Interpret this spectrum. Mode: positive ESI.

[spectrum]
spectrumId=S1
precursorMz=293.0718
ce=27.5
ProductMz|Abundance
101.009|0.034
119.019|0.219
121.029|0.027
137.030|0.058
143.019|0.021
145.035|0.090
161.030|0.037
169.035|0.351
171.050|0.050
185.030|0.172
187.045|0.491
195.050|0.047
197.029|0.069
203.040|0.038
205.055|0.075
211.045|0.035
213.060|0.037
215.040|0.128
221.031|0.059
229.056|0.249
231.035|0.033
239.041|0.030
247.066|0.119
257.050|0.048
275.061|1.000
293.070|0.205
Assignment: Mass differences fit H2O to 275.061, CH2O2 to 247.066, CH2O2 + H2O to 229.056. No confident formula. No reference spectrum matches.

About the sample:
Species named by the depositors: Coptis chinensis
Mass spectrometer: Q Exactive
Dataset: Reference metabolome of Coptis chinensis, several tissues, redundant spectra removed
